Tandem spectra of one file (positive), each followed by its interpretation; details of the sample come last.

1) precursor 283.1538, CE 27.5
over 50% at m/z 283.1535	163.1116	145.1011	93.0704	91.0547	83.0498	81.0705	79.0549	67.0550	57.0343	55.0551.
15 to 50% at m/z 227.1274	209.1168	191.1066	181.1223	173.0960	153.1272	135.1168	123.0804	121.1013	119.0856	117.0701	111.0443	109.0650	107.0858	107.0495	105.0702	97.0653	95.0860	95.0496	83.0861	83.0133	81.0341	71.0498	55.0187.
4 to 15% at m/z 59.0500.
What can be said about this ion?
Likely formula C15H22O5 ([M+H]+, ion C15H23O5+).
Assigned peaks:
- 55.0187: C3H3O+
- 55.0551: C4H7+
- 57.0343: C3H5O+
- 59.0500: C3H7O+
- 67.0550: C5H7+
- 71.0498: C4H7O+
- 79.0549: C6H7+
- 81.0341: C5H5O+
- 81.0705: C6H9+
- 83.0133: C4H3O2+
- 83.0498: C5H7O+
- 83.0861: C6H11+
- 91.0547: C7H7+
- 93.0704: C7H9+
- 95.0496: C6H7O+
- 95.0860: C7H11+
- 97.0653: C6H9O+
- 105.0702: C8H9+
- 107.0495: C7H7O+
- 107.0858: C8H11+
- 109.0650: C7H9O+
- 111.0443: C6H7O2+
- 117.0701: C9H9+
- 119.0856: C9H11+
- 121.1013: C9H13+
- 123.0804: C8H11O+
- 135.1168: C10H15+
- 145.1011: C11H13+
- 153.1272: C10H17O+
- 163.1116: C11H15O+
- 173.0960: C12H13O+
- 181.1223: C11H17O2+
- 191.1066: C12H15O2+ (C3H8O3 lost)
- 209.1168: C12H17O3+ (C3H6O2 lost)
- 227.1274: C12H19O4+ (C3H4O lost)
- 283.1535: precursor

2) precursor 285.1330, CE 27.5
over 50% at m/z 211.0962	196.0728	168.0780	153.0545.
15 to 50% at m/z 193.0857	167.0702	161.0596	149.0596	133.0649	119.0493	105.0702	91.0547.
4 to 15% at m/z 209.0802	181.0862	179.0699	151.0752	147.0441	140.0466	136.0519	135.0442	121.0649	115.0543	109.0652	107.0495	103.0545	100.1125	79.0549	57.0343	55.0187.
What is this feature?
Likely formula C14H20O6 ([M+H]+, ion C14H21O6+).
Assigned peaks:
- 55.0187: C3H3O+
- 57.0343: C3H5O+
- 79.0549: C6H7+
- 91.0547: C7H7+
- 103.0545: C8H7+
- 105.0702: C8H9+
- 107.0495: C7H7O+
- 109.0652: C7H9O+
- 115.0543: C9H7+
- 119.0493: C8H7O+
- 121.0649: C8H9O+
- 133.0649: C9H9O+
- 135.0442: C8H7O2+
- 140.0466: C7H8O3+•
- 147.0441: C9H7O2+
- 149.0596: C9H9O2+
- 151.0752: C9H11O2+
- 153.0545: C8H9O3+
- 167.0702: C9H11O3+
- 168.0780: C9H12O3+•
- 179.0699: C10H11O3+
- 181.0862: C10H13O3+
- 193.0857: C11H13O3+ (C3H8O3 lost)
- 196.0728: C10H12O4+•
- 209.0802: C11H13O4+ (C3H8O2 lost)
- 211.0962: C11H15O4+ (C3H6O2 lost)

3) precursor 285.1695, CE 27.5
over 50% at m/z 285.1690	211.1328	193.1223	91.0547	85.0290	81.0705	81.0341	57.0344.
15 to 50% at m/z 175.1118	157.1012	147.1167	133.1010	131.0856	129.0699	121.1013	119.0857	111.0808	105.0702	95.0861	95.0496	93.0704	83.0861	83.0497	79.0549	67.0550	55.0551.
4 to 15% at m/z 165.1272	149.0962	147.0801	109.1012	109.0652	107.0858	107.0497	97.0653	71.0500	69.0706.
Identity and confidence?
Likely formula C15H24O5 ([M+H]+, ion C15H25O5+).
Structure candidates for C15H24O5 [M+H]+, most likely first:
- O=C(CCCCCCCc1ccco1)OCC(O)CO (in silico) 0.11
- CCC=CCC1C(=O)CCC1CC(=O)OCC(O)CO 0.10
- other 0.79
Assigned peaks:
- 55.0551: C4H7+
- 57.0344: C3H5O+
- 67.0550: C5H7+
- 69.0706: C5H9+
- 71.0500: C4H7O+
- 79.0549: C6H7+
- 81.0341: C5H5O+
- 81.0705: C6H9+
- 83.0497: C5H7O+
- 83.0861: C6H11+
- 85.0290: C4H5O2+
- 91.0547: C7H7+
- 93.0704: C7H9+
- 95.0496: C6H7O+
- 95.0861: C7H11+
- 97.0653: C6H9O+
- 105.0702: C8H9+
- 107.0497: C7H7O+
- 107.0858: C8H11+
- 109.0652: C7H9O+
- 109.1012: C8H13+
- 111.0808: C7H11O+
- 119.0857: C9H11+
- 121.1013: C9H13+
- 129.0699: C10H9+
- 131.0856: C10H11+
- 133.1010: C10H13+
- 147.0801: C10H11O+
- 147.1167: C11H15+
- 149.0962: C10H13O+
- 157.1012: C12H13+
- 165.1272: C11H17O+
- 175.1118: C12H15O+
- 193.1223: C12H17O2+ (C3H8O3 lost)
- 211.1328: C12H19O3+ (C3H6O2 lost)
- 285.1690: precursor

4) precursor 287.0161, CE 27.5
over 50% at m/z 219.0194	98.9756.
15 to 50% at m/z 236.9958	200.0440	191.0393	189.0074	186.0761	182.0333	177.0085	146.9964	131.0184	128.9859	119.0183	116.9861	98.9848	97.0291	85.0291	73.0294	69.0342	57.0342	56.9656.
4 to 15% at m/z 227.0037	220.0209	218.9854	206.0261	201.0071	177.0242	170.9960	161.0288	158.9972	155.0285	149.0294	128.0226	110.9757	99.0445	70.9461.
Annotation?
Fragments with one fitting formula: 99.0445 C5H7O2+, 97.0291 C5H5O2+, 85.0291 C4H5O2+, 69.0342 C4H5O+, 57.0342 C3H5O+.

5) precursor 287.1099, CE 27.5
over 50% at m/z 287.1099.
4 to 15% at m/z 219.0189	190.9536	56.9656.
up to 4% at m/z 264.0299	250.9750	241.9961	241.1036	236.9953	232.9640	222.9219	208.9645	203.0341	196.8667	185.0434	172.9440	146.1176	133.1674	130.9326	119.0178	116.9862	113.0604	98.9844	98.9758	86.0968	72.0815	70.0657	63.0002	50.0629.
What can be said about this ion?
Fragments with one fitting formula: 113.0604 C6H9O2+, 86.0968 C5H12N+, 72.0815 C4H10N+, 70.0657 C4H8N+.

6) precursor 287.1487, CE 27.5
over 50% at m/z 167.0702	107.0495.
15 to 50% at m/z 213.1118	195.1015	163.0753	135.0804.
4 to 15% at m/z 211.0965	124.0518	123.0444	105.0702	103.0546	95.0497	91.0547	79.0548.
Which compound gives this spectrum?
Tentatively COc1cc(CCCO)cc(OC)c1OC(CO)CO or a related isomer (C14H22O6, [M+H]+).
Structure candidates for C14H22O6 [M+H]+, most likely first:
- COc1cc(CCCO)cc(OC)c1OC(CO)CO 0.37
- other 0.63
Assigned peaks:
- 79.0548: C6H7+
- 91.0547: C7H7+
- 95.0497: C6H7O+
- 103.0546: C8H7+
- 105.0702: C8H9+
- 107.0495: C7H7O+
- 123.0444: C7H7O2+
- 135.0804: C9H11O+
- 167.0702: C9H11O3+
- 195.1015: C11H15O3+ (C3H8O3 lost)
- 211.0965: C11H15O4+ (C3H8O2 lost)
- 213.1118: C11H17O4+ (C3H6O2 lost)

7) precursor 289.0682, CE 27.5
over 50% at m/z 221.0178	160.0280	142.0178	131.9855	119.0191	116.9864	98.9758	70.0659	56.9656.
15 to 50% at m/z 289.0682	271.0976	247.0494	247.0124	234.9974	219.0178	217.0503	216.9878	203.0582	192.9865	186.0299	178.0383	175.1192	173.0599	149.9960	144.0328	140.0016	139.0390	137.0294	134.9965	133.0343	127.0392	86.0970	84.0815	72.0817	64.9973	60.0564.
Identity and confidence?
Fragments with one fitting formula: 139.0390 C7H7O3+, 127.0392 C6H7O3+, 86.0970 C5H12N+, 84.0815 C5H10N+, 70.0659 C4H8N+.

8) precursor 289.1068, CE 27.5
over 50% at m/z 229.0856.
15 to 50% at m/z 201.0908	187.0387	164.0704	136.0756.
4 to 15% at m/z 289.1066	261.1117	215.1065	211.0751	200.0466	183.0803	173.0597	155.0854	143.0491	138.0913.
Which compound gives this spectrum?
Likely formula C16H16O5 ([M+H]+, ion C16H17O5+).
Assigned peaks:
- 143.0491: C10H7O+
- 155.0854: C12H11+
- 173.0597: C11H9O2+
- 183.0803: C13H11O+
- 187.0387: C11H7O3+
- 201.0908: C13H13O2+ (C3H4O3 lost)
- 211.0751: C14H11O2+ (C2H6O3 lost)
- 215.1065: C14H15O2+ (C2H2O3 lost)
- 229.0856: C14H13O3+ (C2H4O2 lost)
- 261.1117: C15H17O4+ (CO lost)
- 289.1066: precursor

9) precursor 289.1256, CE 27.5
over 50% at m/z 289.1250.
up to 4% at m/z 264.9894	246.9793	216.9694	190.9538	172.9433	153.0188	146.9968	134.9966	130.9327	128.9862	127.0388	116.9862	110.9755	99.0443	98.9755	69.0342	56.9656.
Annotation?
Fragments with one fitting formula: 99.0443 C5H7O2+, 69.0342 C4H5O+.

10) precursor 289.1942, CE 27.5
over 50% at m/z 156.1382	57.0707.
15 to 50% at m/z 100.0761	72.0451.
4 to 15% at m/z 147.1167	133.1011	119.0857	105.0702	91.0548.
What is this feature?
Fragments with one fitting formula: 156.1382 C9H18NO+, 133.1011 C10H13+, 119.0857 C9H11+, 105.0702 C8H9+, 100.0761 C5H10NO+, 91.0548 C7H7+, 72.0451 C3H6NO+.

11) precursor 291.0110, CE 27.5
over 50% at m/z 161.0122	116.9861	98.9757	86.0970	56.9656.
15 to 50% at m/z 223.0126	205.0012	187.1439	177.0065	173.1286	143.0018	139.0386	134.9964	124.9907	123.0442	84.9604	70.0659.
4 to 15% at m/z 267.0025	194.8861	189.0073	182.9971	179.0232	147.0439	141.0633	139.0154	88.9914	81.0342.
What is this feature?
Fragments with one fitting formula: 123.0442 C7H7O2+, 86.0970 C5H12N+, 81.0342 C5H5O+.

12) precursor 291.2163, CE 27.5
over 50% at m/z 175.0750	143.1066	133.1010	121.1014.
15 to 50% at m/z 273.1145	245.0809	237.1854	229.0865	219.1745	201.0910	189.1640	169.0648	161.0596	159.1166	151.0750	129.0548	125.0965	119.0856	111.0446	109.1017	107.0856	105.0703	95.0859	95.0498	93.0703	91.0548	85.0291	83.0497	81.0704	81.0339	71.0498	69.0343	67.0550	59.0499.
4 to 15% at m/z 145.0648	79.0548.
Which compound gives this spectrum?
Likely formula C15H30O5 ([M+H]+, ion C15H31O5+).
Assigned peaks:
- 59.0499: C3H7O+
- 67.0550: C5H7+
- 69.0343: C4H5O+
- 71.0498: C4H7O+
- 79.0548: C6H7+
- 81.0339: C5H5O+
- 81.0704: C6H9+
- 83.0497: C5H7O+
- 85.0291: C4H5O2+
- 91.0548: C7H7+
- 93.0703: C7H9+
- 95.0498: C6H7O+
- 95.0859: C7H11+
- 105.0703: C8H9+
- 107.0856: C8H11+
- 109.1017: C8H13+
- 111.0446: C6H7O2+
- 119.0856: C9H11+
- 121.1014: C9H13+
- 125.0965: C8H13O+
- 129.0548: C6H9O3+
- 133.1010: C10H13+
- 143.1066: C8H15O2+
- 151.0750: C9H11O2+
- 159.1166: C12H15+
- 189.1640: C14H21+
- 219.1745: C15H23O+ (H8O4 lost)
- 237.1854: C15H25O2+ (3 H2O lost)

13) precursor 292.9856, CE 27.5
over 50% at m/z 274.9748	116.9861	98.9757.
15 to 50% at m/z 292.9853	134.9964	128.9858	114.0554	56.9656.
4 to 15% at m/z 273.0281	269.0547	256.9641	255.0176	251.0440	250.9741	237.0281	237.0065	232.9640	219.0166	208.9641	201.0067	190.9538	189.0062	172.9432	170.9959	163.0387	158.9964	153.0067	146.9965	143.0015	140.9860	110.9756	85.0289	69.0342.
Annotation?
Reads as inorganic or metal-containing ion.

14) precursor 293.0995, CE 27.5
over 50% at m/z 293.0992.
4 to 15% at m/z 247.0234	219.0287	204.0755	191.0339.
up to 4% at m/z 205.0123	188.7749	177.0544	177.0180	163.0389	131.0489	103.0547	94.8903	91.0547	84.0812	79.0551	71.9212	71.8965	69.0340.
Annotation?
Fragments with one fitting formula: 103.0547 C8H7+, 91.0547 C7H7+, 84.0812 C5H10N+, 69.0340 C4H5O+.

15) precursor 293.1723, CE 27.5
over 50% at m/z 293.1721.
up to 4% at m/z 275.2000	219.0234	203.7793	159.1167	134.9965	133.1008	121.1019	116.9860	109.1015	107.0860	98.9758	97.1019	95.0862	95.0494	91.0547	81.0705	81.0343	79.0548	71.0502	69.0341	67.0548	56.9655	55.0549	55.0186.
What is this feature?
Best ion formula, uncertain: C15H26NaO4+. The call may need more than this one scan.
Assigned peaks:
- 55.0186: C3H3O+
- 55.0549: C4H7+
- 67.0548: C5H7+
- 69.0341: C4H5O+
- 71.0502: C4H7O+
- 79.0548: C6H7+
- 81.0343: C5H5O+
- 81.0705: C6H9+
- 91.0547: C7H7+
- 95.0494: C6H7O+
- 95.0862: C7H11+
- 97.1019: C7H13+
- 107.0860: C8H11+
- 109.1015: C8H13+
- 121.1019: C9H13+
- 133.1008: C10H13+
- 159.1167: C12H15+
- 293.1721: precursor

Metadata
Organism listed for the study: Stachyurus yunnanensis
MS platform: Q Exactive
Project: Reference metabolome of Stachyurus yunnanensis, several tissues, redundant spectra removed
